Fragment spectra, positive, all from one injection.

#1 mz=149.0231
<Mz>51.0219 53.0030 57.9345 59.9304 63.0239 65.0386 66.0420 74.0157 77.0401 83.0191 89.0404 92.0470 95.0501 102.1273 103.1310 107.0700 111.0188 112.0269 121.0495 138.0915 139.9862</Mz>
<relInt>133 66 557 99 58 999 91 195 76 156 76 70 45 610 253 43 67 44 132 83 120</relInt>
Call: Composition C8H5O3+; not identified further. Some main peaks are unassigned, so the spectrum may be mixed. tR 15.7 min.

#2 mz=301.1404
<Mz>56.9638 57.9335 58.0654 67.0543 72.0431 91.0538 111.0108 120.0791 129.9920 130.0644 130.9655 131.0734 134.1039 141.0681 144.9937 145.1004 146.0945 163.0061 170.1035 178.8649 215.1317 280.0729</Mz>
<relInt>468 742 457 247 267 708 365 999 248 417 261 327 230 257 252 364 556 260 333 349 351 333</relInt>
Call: Small ions: 145.1004 C11H13+, 130.0644 C9H8N+, 91.0538 C7H7+, 67.0543 C5H7+, 58.0654 C3H8N+. tR 15.7 min.

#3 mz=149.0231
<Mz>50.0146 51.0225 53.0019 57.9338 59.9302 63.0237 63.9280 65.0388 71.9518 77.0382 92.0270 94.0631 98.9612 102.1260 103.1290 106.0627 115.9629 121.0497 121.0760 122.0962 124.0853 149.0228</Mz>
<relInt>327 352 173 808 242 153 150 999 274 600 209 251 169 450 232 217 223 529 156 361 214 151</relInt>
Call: Composition C8H5O3+; not identified further. Some main peaks are unassigned, so the spectrum may be mixed. tR 15.8 min.

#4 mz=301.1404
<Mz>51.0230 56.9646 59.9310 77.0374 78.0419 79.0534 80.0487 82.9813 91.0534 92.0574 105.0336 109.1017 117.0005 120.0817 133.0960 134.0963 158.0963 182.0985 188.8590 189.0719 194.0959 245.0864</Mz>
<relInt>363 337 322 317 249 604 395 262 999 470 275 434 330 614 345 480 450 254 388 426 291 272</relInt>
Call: Small ions: 158.0963 C11H12N+, 134.0963 C9H12N+, 109.1017 C8H13+, 91.0534 C7H7+, 80.0487 C5H6N+, 79.0534 C6H7+, 51.0230 C4H3+. tR 15.8 min.

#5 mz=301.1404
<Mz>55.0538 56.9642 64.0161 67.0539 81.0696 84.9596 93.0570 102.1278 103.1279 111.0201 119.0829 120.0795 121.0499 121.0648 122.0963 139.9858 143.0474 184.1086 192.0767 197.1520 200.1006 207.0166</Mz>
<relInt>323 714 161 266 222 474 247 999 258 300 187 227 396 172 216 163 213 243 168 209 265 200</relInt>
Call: Small ions: 122.0963 C8H12N+, 121.0648 C8H9O+, 102.1278 C6H16N+, 81.0696 C6H9+, 67.0539 C5H7+, 55.0538 C4H7+. tR 15.8 min.

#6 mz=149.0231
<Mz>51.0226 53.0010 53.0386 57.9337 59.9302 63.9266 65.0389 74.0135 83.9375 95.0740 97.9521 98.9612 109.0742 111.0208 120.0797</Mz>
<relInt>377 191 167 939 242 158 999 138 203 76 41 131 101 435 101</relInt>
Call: Small ions: 65.0389 C5H5+, 51.0226 C4H3+. tR 15.8 min.

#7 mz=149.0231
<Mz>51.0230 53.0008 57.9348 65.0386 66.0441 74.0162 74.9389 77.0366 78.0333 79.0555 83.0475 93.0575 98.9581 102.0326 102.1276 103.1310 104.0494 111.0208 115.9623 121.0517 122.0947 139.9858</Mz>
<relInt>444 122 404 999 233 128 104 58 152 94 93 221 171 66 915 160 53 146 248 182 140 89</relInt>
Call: Composition C8H5O3+; not identified further. Some main peaks are unassigned, so the spectrum may be mixed. tR 15.9 min.

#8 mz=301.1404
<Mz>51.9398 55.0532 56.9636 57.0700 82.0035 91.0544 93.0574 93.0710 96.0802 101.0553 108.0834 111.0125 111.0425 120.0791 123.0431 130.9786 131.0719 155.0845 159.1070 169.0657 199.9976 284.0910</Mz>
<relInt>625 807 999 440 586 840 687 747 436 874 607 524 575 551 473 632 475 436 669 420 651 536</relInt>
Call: Small ions: 96.0802 C6H10N+, 91.0544 C7H7+, 57.0700 C4H9+. tR 15.9 min.

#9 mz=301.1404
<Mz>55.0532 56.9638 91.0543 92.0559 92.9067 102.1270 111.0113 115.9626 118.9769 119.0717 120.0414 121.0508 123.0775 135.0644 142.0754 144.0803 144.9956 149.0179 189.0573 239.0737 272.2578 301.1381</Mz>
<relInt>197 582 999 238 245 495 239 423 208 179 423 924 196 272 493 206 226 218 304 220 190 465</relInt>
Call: Ion formula probably C16H22NaO4+. Some main peaks are unassigned, so the spectrum may be mixed. tR 15.9 min.

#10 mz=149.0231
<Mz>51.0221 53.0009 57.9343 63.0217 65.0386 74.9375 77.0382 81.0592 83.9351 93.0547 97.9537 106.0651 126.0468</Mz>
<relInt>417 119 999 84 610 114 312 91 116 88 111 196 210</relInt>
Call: Ion formula probably C8H5O3+. Some main peaks are unassigned, so the spectrum may be mixed. tR 15.9 min.

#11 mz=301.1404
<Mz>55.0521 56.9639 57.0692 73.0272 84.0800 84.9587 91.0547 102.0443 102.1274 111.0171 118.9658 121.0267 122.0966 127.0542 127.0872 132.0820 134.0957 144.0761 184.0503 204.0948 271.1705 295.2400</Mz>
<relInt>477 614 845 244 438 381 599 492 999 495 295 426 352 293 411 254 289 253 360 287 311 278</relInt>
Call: Small ions: 144.0761 C5H10N3O2+, 134.0957 C9H12N+, 127.0872 C6H11N2O+, 122.0966 C8H12N+, 102.1274 C6H16N+, 91.0547 C7H7+, 84.0800 C5H10N+, 57.0692 C4H9+. tR 16.0 min.

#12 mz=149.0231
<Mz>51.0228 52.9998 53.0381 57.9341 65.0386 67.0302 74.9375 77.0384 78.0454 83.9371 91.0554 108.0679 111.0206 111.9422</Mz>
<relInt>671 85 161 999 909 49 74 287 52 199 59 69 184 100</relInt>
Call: Composition C8H5O3+; not identified further. Confidence 1.00. tR 16.0 min.
Peak assignments: 77.0384 C6H5+; 65.0386 C5H5+; 51.0228 C4H3+

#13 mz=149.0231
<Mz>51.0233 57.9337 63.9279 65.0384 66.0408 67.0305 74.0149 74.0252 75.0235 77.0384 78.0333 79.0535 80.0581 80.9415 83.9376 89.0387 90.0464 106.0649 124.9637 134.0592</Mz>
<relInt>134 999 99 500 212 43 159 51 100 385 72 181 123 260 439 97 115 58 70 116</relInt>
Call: Ion formula probably C8H5O3+. Some main peaks are unassigned, so the spectrum may be mixed. tR 16.1 min.

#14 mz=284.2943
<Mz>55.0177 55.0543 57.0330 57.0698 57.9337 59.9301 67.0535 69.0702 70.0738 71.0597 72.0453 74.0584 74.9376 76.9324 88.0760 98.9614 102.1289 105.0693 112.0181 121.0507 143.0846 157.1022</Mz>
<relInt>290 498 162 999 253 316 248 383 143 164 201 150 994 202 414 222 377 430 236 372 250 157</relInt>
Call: Ion formula probably C18H38NO+. tR 16.1 min.

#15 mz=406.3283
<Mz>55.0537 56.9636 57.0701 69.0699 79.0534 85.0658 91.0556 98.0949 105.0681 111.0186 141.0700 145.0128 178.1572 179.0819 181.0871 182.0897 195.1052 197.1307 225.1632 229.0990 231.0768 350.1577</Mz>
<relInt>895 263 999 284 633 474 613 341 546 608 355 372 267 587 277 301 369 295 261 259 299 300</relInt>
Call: Small ions: 141.0700 C11H9+, 111.0186 C4H3N2O2+, 79.0534 C6H7+, 69.0699 C5H9+, 57.0701 C4H9+, 55.0537 C4H7+. tR 16.2 min.

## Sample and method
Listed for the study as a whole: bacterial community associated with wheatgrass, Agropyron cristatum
MS platform: Agilent iFunnel 6550 Q-ToF LC/MS System
Preparation in this study: Agilent Eclipse C18 column (1.8 um, 2.1x50 mm), water/acetonitrile gradient with 0.1% formic acid, 2-98% in 18 min, 0.4 mL/min; Agilent 6550 Q-ToF, positive mode MS/MS.
Study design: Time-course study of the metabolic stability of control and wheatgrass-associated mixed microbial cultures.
Run details: material: mixed microbial culture
Dataset: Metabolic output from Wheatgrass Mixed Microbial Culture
Tags: stability, MMC
MassIVE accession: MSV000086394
